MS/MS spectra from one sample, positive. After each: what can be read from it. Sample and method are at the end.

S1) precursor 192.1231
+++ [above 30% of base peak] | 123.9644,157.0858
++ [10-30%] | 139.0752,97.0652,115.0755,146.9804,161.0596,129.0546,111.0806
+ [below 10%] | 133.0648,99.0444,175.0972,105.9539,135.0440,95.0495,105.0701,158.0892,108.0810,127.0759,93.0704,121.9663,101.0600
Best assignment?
C8H18NO4+; most likely C8H14O4 as [M+NH4]+. No structure assigned. RT 0.6 min.

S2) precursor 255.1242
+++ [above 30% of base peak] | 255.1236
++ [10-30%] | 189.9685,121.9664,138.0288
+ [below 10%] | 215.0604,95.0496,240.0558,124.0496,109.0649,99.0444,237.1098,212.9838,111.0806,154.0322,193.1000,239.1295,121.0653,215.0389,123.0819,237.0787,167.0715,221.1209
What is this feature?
By mass alone: 121.0653 C8H9O+, 111.0806 C7H11O+, 109.0649 C7H9O+, 99.0444 C5H7O2+, 95.0496 C6H7O+. RT 0.9 min.

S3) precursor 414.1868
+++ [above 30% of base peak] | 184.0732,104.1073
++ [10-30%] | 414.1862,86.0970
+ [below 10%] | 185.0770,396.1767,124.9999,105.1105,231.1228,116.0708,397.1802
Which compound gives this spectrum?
Tentatively the lipid LPC 8:1;O2 (C16H32NO9P, [M+H]+). Estimated probability 0.68. RT 1.9 min.
Peak assignments: 414.1862 = C16H33NO9P+ (precursor); 396.1767 = C16H31NO8P+ (H2O lost); 184.0732 = C5H15NO4P+; 124.9999 = C2H6O4P+; 104.1073 = C5H14NO+; 86.0970 = C5H12N+

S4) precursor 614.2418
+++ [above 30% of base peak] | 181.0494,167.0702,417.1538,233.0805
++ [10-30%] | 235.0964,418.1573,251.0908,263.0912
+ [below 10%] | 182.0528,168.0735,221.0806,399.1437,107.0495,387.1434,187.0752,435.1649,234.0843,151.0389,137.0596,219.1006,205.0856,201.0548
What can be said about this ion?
[M+NH4]+ of C28H36O14; a weak lead is COc1cc(C(=O)C2COC(c3cc(OC)c(OC4OC(CO)C(O)C(O)C4O)c(OC)c3)C2CO)cc(OC)c1O or something close to it. Estimated probability 0.51. RT 2.5 min.
Peak assignments: 435.1649 = C22H27O9+ (C6H13NO5 lost); 417.1538 = C22H25O8+ (C6H15NO6 lost); 387.1434 = C21H23O7+; 263.0912 = C14H15O5+; 251.0908 = C13H15O5+; 235.0964 = C13H15O4+; 233.0805 = C13H13O4+; 221.0806 = C12H13O4+; 219.1006 = C13H15O3+; 205.0856 = C12H13O3+; 201.0548 = C12H9O3+; 187.0752 = C12H11O2+; 181.0494 = C9H9O4+; 167.0702 = C9H11O3+; 151.0389 = C8H7O3+; 137.0596 = C8H9O2+; 107.0495 = C7H7O+

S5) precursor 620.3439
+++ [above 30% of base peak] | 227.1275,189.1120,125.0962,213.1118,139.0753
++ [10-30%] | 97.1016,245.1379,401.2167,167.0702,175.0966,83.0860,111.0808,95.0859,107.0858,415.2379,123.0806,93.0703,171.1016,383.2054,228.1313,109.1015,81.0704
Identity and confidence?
By mass alone: 171.1016 C9H15O3+, 111.0808 C7H11O+, 109.1015 C8H13+, 107.0858 C8H11+, 97.1016 C7H13+, 95.0859 C7H11+, 93.0703 C7H9+, 83.0860 C6H11+, 81.0704 C6H9+. Formula candidates: C33H50NO10+ (93% of fragment height). RT 4.4 min.

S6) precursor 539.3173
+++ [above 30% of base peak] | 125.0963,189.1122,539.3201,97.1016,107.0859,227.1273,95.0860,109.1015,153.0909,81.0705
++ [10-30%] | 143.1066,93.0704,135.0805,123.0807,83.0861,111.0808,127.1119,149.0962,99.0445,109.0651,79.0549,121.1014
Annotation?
Best ion formula, uncertain: C27H48NaO9+. This ion alone may not settle the call. Estimated probability 0.51. RT 4.8 min.
Peak assignments: 539.3201 = C27H48NaO9+ (precursor); 227.1273 = C12H19O4+; 189.1122 = C9H17O4+; 143.1066 = C8H15O2+; 127.1119 = C8H15O+; 111.0808 = C7H11O+; 109.1015 = C8H13+; 109.0651 = C7H9O+; 107.0859 = C8H11+; 99.0445 = C5H7O2+; 97.1016 = C7H13+; 95.0860 = C7H11+; 93.0704 = C7H9+; 83.0861 = C6H11+; 81.0705 = C6H9+; 79.0549 = C6H7+

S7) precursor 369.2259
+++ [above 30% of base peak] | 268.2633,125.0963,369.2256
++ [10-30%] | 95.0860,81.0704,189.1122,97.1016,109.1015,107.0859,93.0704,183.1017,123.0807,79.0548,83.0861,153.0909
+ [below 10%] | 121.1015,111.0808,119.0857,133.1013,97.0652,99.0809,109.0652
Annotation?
Best ion formula, uncertain: C20H33O6+. This ion alone may not settle the call. Estimated probability 0.81. RT 4.8 min.
Peak assignments: 369.2256 = C20H33O6+ (precursor); 189.1122 = C9H17O4+ (C11H16O2 lost); 183.1017 = C10H15O3+ (C10H18O3 lost); 119.0857 = C9H11+; 111.0808 = C7H11O+; 109.1015 = C8H13+; 109.0652 = C7H9O+; 107.0859 = C8H11+; 99.0809 = C6H11O+; 97.1016 = C7H13+; 97.0652 = C6H9O+; 95.0860 = C7H11+; 93.0704 = C7H9+; 83.0861 = C6H11+; 81.0704 = C6H9+; 79.0548 = C6H7+

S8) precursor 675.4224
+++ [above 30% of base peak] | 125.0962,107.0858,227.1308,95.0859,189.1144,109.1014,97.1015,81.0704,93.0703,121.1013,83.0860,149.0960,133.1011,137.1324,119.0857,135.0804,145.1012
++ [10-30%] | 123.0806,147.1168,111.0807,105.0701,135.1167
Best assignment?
By mass alone: 147.1168 C11H15+, 145.1012 C11H13+, 137.1324 C10H17+, 135.1167 C10H15+, 119.0857 C9H11+, 111.0807 C7H11O+, 109.1014 C8H13+, 107.0858 C8H11+, 105.0701 C8H9+, 97.1015 C7H13+, 95.0859 C7H11+, 93.0703 C7H9+, 83.0860 C6H11+, 81.0704 C6H9+. RT 5.2 min.

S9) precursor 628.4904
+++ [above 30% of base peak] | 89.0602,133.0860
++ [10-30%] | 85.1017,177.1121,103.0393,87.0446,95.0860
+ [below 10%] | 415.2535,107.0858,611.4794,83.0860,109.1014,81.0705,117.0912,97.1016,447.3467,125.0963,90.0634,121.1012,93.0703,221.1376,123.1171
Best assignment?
By mass alone: 117.0912 C6H13O2+, 109.1014 C8H13+, 107.0858 C8H11+, 103.0393 C4H7O3+, 97.1016 C7H13+, 95.0860 C7H11+, 93.0703 C7H9+, 89.0602 C4H9O2+, 87.0446 C4H7O2+, 85.1017 C6H13+, 83.0860 C6H11+, 81.0705 C6H9+. RT 5.6 min.

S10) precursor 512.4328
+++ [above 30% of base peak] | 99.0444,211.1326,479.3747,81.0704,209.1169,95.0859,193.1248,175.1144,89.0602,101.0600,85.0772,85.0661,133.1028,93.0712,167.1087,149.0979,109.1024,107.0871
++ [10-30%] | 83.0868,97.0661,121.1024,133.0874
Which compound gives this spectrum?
By mass alone: 101.0600 C5H9O2+, 99.0444 C5H7O2+, 95.0859 C7H11+, 89.0602 C4H9O2+, 81.0704 C6H9+. RT 6.1 min.

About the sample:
Listed for the study as a whole: Homo sapiens, environmental samples
Mass spectrometer: Orbitrap (Q-Exactive)
Study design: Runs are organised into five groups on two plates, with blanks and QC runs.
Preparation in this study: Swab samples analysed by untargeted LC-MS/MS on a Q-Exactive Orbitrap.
Material: swab
Accession: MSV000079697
